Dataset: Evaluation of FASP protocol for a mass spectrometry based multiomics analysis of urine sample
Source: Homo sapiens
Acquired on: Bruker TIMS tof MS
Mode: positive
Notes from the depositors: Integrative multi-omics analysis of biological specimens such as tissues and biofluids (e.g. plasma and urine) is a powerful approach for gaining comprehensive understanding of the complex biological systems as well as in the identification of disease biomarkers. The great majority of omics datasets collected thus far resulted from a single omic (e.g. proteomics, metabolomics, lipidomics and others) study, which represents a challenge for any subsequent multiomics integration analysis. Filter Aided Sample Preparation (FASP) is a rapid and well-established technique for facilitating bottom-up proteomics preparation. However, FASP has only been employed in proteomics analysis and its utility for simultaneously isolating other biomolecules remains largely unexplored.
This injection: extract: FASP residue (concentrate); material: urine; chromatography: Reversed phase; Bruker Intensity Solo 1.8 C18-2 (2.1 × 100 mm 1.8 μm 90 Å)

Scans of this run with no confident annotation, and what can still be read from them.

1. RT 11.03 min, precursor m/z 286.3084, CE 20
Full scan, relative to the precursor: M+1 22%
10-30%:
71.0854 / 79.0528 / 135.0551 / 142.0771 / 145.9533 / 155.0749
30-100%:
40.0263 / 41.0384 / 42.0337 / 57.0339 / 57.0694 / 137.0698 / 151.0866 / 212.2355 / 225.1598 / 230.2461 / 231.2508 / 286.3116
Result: Formula candidates: C18H40NO+ 0.26. Losses from the precursor: C4H8 to 230.2461. Fragments with one fitting formula: 71.0854 C5H11+, 57.0694 C4H9+, 57.0339 C3H5O+, 42.0337 C2H4N+, 41.0384 C3H5+.

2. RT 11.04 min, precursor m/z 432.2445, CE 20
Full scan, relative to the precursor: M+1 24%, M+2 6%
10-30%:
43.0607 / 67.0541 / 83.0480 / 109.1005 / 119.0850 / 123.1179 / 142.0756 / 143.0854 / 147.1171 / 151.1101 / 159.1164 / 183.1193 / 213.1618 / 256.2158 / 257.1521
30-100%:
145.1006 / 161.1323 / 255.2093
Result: [M+H-2H2O]+ of C25H38O8; probably Androsterone glucuronide, CC12CCC3C(CCC4CC(OC5OC(C(=O)O)C(O)C(O)C5O)CCC43C)C1CCC2=O or a near isomer. What was isolated is the M+1 isotope of that ion.

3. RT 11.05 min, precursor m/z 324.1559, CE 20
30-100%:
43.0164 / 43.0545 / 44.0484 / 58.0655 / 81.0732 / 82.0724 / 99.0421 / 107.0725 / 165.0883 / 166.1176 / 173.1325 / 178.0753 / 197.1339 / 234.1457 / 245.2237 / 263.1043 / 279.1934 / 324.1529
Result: Fragments with one fitting formula: 58.0655 C3H8N+, 43.0545 C3H7+. The spectrum may be mixed.
